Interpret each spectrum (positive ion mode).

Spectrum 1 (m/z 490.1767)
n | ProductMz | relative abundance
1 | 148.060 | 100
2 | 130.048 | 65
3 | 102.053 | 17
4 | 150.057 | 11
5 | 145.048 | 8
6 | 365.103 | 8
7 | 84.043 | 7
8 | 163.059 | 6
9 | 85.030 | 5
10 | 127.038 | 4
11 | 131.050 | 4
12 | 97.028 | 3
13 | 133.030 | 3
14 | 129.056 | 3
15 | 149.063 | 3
Probably not a sample metabolite as such: magnesium adduct ion, MgC17H30N4O11+. Confidence 0.56. Eluted at 0.3 min.

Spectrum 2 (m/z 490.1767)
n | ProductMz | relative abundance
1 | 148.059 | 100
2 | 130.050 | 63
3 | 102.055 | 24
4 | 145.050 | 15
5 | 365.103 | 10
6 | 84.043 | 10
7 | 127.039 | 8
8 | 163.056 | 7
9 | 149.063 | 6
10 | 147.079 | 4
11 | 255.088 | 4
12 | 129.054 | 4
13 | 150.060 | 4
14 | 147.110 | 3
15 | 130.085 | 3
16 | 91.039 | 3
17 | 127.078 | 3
Probably not a sample metabolite as such: magnesium adduct ion, MgC17H30N4O11+. Confidence 0.56. Eluted at 0.4 min.

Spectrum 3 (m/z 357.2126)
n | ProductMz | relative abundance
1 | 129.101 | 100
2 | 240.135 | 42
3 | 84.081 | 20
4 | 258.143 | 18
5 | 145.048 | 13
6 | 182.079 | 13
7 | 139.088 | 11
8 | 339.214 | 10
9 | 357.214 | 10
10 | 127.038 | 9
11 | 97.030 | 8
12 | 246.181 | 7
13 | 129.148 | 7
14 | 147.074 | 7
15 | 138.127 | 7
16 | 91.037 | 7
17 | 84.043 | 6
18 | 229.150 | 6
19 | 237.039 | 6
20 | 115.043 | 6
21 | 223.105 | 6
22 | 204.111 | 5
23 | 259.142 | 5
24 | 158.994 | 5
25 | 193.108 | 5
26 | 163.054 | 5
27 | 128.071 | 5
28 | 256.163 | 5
Ion C16H29N4O5+, likely [M+H]+ of C16H28N4O5; structure open. A better scan would help confirm this. Confidence 0.71. Eluted at 0.6 min.
Annotated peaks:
- 357.214 C16H29N4O5+ precursor
- 258.143 C11H20N3O4+ (loss of C5H9NO)
- 246.181 C11H24N3O3+
- 240.135 C13H20O4+•
- 193.108 C9H13N4O+
- 182.079 C7H10N4O2+•
- 163.054 C13H7+
- 138.127 C9H16N+
- 129.101 C6H13N2O+
- 128.071 C6H10NO2+
- 127.038 C6H7O3+
- 84.081 C5H10N+

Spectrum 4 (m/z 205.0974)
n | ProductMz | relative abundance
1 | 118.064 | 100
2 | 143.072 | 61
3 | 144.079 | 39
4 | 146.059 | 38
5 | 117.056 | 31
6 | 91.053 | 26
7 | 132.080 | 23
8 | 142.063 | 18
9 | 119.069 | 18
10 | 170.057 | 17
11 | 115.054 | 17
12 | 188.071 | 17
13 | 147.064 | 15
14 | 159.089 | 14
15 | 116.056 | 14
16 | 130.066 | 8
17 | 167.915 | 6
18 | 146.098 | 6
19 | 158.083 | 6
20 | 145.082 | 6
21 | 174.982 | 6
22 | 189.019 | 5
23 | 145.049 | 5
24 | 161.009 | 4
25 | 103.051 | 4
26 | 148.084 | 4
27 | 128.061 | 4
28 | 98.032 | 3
Ion C11H13N2O2+, likely [M+H]+ of C11H12N2O2; structure open. A better scan would help confirm this. Confidence 0.92. Eluted at 0.9 min.
Possible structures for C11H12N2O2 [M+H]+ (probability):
- 0.30 Tryptophan, NC(Cc1c[nH]c2ccccc12)C(=O)O
- 0.70 none of these
Annotated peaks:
- 188.071 C11H10NO2+ (loss of NH3)
- 146.059 C9H8NO+ (loss of C2H5NO)
- 143.072 C10H9N+•
- 132.080 C9H10N+ (loss of C2H3NO2)
- 118.064 C8H8N+ (loss of C3H5NO2)
- 117.056 C8H7N+•
- 115.054 C9H7+ (loss of C2H6N2O2)
- 91.053 C7H7+

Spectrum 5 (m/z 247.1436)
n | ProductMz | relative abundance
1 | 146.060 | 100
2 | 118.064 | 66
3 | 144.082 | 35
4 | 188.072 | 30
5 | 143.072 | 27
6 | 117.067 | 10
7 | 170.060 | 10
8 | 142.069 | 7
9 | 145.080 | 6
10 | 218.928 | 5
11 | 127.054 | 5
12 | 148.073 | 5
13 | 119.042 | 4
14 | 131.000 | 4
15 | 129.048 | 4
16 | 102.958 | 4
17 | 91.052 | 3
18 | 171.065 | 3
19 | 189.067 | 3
Composition C14H19N2O2+; not identified further. A better scan would help confirm this. Eluted at 1.3 min.

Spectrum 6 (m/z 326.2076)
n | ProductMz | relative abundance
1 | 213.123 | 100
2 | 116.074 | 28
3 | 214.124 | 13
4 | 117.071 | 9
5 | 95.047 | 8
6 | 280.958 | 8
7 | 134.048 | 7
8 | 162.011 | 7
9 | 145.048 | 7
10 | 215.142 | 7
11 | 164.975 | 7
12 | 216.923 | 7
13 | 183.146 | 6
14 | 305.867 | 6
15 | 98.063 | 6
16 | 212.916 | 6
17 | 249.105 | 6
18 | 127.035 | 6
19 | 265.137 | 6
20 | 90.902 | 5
Ion formula probably C16H28N3O4+. Confidence 0.66. Eluted at 1.4 min.
Possible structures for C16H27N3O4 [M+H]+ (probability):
- 0.30 Ile-Pro-Pro, CCC(C)C(N)C(=O)N1CCCC1C(=O)N1CCCC1C(=O)O
- 0.26 Leu-Pro-Pro, CC(C)CC(N)C(=O)N1CCCC1C(=O)N1CCCC1C(=O)O
- 0.44 none of these
Annotated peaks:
- 215.142 C15H19O+
- 213.123 C10H17N2O3+

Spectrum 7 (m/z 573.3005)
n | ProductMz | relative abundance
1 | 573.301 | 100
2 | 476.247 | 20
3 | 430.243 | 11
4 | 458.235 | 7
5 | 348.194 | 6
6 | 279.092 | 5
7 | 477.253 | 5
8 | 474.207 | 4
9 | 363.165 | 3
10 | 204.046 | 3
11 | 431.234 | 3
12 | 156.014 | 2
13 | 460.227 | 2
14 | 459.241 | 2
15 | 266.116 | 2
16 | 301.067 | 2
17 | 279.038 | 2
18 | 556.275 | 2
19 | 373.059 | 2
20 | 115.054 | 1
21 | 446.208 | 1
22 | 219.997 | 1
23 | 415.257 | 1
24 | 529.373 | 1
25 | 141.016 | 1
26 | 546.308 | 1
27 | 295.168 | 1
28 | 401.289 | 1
Ion formula probably C26H42N6NaO7+. Confidence 0.54. Eluted at 2.6 min.
Possible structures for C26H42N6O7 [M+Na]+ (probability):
- 0.21 CCC(C)C(NC(=O)C1CCCN1C(=O)C(CCC(N)=O)NC(=O)C1CCCN1)C(=O)N1CCCC1C(=O)O
- 0.79 none of these
Annotated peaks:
- 573.301 C26H42N6NaO7+ precursor
- 556.275 C26H39N5NaO7+ (loss of NH3)
- 477.253 C21H36N5NaO6+•
- 474.207 C21H31N4NaO7+•
- 458.235 C21H33N5NaO5+
- 348.194 C23H26NO2+
- 295.168 C20H23O2+
- 266.116 C17H16NO2+
- 115.054 C9H7+

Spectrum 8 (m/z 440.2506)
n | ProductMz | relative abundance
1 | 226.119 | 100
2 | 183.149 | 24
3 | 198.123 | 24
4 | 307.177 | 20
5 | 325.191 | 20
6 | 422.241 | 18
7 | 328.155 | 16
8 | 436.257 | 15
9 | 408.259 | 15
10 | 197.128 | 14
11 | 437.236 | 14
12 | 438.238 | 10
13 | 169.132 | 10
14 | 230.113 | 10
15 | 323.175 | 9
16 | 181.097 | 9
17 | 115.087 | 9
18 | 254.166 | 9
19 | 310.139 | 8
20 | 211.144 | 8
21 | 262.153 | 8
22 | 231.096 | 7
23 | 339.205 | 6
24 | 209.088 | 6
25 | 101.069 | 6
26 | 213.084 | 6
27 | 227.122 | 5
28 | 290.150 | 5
Ion formula probably C20H34N5O6+. The call may need more than this one scan. Confidence 0.64. Eluted at 2.9 min.
Possible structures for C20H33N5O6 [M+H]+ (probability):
- 0.21 CC(C)CC(NC(=O)C1CCCN1C(=O)CN)C(=O)NCC(=O)N1CCCC1C(=O)O
- 0.08 CCC(C)C(NC(=O)C1CCCN1C(=O)CN)C(=O)NCC(=O)N1CCCC1C(=O)O
- 0.71 none of these
Annotated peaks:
- 422.241 C20H32N5O5+ (loss of H2O)
- 310.139 C14H20N3O5+
- 307.177 C15H23N4O3+
- 290.150 C15H20N3O3+
- 262.153 C14H20N3O2+
- 230.113 C9H16N3O4+
- 211.144 C11H19N2O2+
- 209.088 C5H13N4O5+
- 198.123 C9H16N3O2+
- 197.128 C10H17N2O2+
- 183.149 C10H19N2O+
- 181.097 C9H13N2O2+
- 169.132 C9H17N2O+

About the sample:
Species: Homo sapiens
Acquired on: maXis
Material: breast milk
Clinical group: healthy
Extract: methanol-water (4:1)
Method: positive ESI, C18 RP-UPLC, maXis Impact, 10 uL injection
